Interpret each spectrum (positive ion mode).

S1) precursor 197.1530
95.048 = 32 (C6H7O+)
95.085 = 33 (C7H11+)
96.051 = 8
97.040 = 8
107.084 = 10 (C8H11+)
109.100 = 11 (C8H13+)
121.028 = 69
123.087 = 9
133.020 = 7
141.091 = 100 (C8H13O2+)
142.094 = 25
143.095 = 7
149.057 = 17
151.148 = 12 (C11H19+)
165.077 = 7
166.080 = 10
167.074 = 15
169.077 = 8
197.154 = 19 (precursor)
ID: Tentative composition C12H21O2+. The call may need more than this one scan. Retention 479 s.

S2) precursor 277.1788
105.069 = 5 (C8H9+)
107.083 = 6
119.049 = 7 (C8H7O+)
123.081 = 3
135.119 = 4
147.044 = 100 (C9H7O2+)
148.047 = 19
163.109 = 10
165.053 = 18
197.127 = 5
203.103 = 18
203.135 = 6
219.173 = 83 (C15H23O+)
220.178 = 5
221.192 = 5
235.169 = 10 (C15H23O2+)
251.081 = 4
259.116 = 4
259.172 = 4
261.218 = 3
ID: Ion C17H25O3+, likely [M+H]+ of C17H24O3; structure open. This scan alone may not settle the call. Retention 485 s.

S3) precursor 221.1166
95.045 = 5
107.086 = 16 (C8H11+)
108.056 = 5
119.049 = 29 (C8H7O+)
131.074 = 5
137.062 = 5
147.043 = 100 (C9H7O2+)
148.047 = 11
149.022 = 7
152.079 = 7
156.102 = 6
163.119 = 5
165.095 = 5
169.033 = 5
170.108 = 8
175.107 = 5
177.093 = 5
179.107 = 6 (C11H15O2+)
180.104 = 8
193.129 = 5
203.019 = 6
204.106 = 10
207.036 = 10
209.011 = 10
219.170 = 8
ID: Ion C13H17O3+, likely [M+H]+ of C13H16O3; structure open. Retention 487 s.

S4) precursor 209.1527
95.087 = 4
98.060 = 2
105.066 = 2
107.086 = 3 (C8H11+)
109.100 = 3 (C8H13+)
123.118 = 3
125.095 = 3 (C8H13O+)
127.074 = 3
133.102 = 2
137.062 = 7
143.084 = 2 (C11H11+)
147.155 = 3
148.084 = 2
149.019 = 3
153.091 = 3 (C9H13O2+)
155.084 = 2
157.103 = 2
163.074 = 3
179.108 = 13
179.228 = 2
193.121 = 16 (C12H17O2+)
194.129 = 27 (C12H18O2+•)
195.136 = 8
207.172 = 4
209.154 = 100 (precursor)
ID: Tentative composition C13H21O2+. This scan alone may not settle the call. Retention 491 s.
Candidates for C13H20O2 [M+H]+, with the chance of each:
- CC(=O)C=CC12OC1(C)CCCC2(C)C (0.17)
- other (0.83)

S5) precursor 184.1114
106.066 = 45 (C7H8N+)
107.073 = 100 (C7H9N+•)
108.070 = 6
115.020 = 3
141.074 = 4
155.069 = 3
168.079 = 16
169.088 = 56 (C12H11N+•)
170.096 = 5 (C12H12N+)
184.111 = 69 (precursor)
ID: [M+H]+ of C13H13N; a weak lead is 4-methyl-N-phenylaniline, Cc1ccc(Nc2ccccc2)cc1 or something close to it. Likely class: Benzene and substituted derivatives. Retention 492 s.

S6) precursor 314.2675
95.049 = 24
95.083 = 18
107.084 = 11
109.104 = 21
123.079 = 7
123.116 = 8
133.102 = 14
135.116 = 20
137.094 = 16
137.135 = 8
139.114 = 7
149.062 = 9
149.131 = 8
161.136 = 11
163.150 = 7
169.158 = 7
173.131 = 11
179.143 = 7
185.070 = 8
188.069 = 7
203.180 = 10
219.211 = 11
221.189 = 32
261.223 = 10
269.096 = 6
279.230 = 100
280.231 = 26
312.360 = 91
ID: The ion is C18H36NO3+. Retention 493 s.

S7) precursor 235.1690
123.045 = 6
163.076 = 5
179.106 = 75 (C11H15O2+ from *c1cc(C=O)cc(C(C)(C)C)c1O)
180.108 = 12
219.137 = 5 (C14H19O2+)
235.169 = 100 (precursor)
ID: [M+H]+ of C15H22O2, probably 3,5-Ditert-butyl-4-hydroxybenzaldehyde, CC(C)(C)c1cc(C=O)cc(C(C)(C)C)c1O. This scan alone may not settle the call. Retention 504 s.
Candidates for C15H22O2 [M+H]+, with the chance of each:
- 3,5-Ditert-butyl-4-hydroxybenzaldehyde, CC(C)(C)c1cc(C=O)cc(C(C)(C)C)c1O (0.86)
- other (0.14)

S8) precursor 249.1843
137.060 = 27 (C8H9O2+)
175.111 = 4 (C12H15O+)
193.122 = 100 (C12H17O2+ from *c1cc(C(C)=O)cc(C(C)(C)C)c1O)
194.126 = 13
195.119 = 4
249.184 = 30 (precursor)
ID: [M+H]+ of C16H24O2, probably 3',5'-Bis(tert-butyl)-4'-hydroxyacetophenone, CC(=O)c1cc(C(C)(C)C)c(O)c(C(C)(C)C)c1. Retention 505 s.
Candidates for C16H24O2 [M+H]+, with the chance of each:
- 3',5'-Bis(tert-butyl)-4'-hydroxyacetophenone, CC(=O)c1cc(C(C)(C)C)c(O)c(C(C)(C)C)c1 (0.86)
- 1-(3,5-dibutyl-4-hydroxyphenyl)ethanone, CCCCc1cc(C(C)=O)cc(CCCC)c1O (0.04)
- other (0.10)

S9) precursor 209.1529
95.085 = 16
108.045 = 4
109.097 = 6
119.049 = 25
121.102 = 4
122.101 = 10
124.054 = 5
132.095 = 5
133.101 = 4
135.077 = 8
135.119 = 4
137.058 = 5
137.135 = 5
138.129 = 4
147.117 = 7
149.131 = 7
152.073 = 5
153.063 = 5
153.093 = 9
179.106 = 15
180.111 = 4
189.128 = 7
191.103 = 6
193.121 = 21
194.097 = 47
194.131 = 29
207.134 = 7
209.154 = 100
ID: The ion is C13H21O2+. Retention 507 s.

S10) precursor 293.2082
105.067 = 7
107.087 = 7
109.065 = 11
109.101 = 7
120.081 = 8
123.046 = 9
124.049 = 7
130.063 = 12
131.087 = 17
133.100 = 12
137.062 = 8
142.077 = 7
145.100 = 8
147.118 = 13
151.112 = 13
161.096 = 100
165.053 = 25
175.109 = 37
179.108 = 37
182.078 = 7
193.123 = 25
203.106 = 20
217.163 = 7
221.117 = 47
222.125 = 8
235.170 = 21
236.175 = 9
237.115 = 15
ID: By mass alone: 145.100 C11H13+, 133.100 C10H13+, 109.101 C8H13+. No confident formula. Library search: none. Retention 507 s.

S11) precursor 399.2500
98.983 = 36 (H4O4P+)
101.097 = 7
107.086 = 3
109.097 = 5
121.105 = 4
125.001 = 13
135.118 = 4
143.010 = 34 (C2H8O5P+)
149.130 = 4
199.072 = 100 (C6H16O5P+)
200.077 = 8
243.105 = 4
261.218 = 4
296.296 = 40
297.298 = 4
299.159 = 21 (C12H28O6P+ from *OP(=O)(OCCOCCCC)OCCOCCCC)
ID: [M+H]+ of C18H39O7P, probably Tri(butoxyethyl)phosphate, CCCCOCCOP(=O)(OCCOCCCC)OCCOCCCC. This scan alone may not settle the call. Retention 510 s.
Candidates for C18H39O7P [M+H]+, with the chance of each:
- Tri(butoxyethyl)phosphate, CCCCOCCOP(=O)(OCCOCCCC)OCCOCCCC (0.85)
- other (0.15)

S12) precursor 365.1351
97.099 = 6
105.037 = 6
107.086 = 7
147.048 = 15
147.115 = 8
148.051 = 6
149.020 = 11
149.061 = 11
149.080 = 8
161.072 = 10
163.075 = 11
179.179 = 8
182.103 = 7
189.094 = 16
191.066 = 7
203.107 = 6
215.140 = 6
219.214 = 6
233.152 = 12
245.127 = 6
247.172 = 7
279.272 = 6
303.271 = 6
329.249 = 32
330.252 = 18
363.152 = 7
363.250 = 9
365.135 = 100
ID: Tentative composition C20H22NaO5+. Retention 512 s.

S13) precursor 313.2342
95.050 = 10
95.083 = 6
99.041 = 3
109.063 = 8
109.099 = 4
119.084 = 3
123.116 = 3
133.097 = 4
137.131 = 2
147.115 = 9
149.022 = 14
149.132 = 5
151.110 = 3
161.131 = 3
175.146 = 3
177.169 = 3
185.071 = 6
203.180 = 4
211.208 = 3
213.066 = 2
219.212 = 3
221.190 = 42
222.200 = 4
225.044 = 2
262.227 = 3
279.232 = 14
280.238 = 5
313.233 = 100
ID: By mass alone: 95.050 C6H7O+. No confident formula. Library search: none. Retention 516 s.

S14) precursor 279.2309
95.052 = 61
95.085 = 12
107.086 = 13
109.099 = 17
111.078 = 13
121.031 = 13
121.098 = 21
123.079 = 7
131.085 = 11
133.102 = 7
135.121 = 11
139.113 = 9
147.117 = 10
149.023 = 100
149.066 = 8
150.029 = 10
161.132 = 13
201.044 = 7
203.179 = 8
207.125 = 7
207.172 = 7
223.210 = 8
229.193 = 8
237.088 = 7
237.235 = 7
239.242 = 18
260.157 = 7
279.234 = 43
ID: Tentative composition C18H31O2+. Some main peaks are unassigned, so the spectrum may be mixed. Retention 528 s.

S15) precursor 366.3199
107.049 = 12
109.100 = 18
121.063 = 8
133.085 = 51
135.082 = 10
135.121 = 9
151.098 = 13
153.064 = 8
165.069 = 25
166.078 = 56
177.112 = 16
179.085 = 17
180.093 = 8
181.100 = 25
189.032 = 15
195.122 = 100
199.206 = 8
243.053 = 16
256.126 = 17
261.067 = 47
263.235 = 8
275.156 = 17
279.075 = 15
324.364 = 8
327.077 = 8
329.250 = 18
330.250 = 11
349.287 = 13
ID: Tentative composition C19H44NO5+. This scan alone may not settle the call. Retention 539 s.

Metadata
Organism or sample type: Staphylococcus aureus
Acquired on: maXis
Medium: BHI liquid medium
Setting: anaerobic culture
Treatment: monoculture
Material: culture supernatant XAD16 extract
Strain: JE2
Method: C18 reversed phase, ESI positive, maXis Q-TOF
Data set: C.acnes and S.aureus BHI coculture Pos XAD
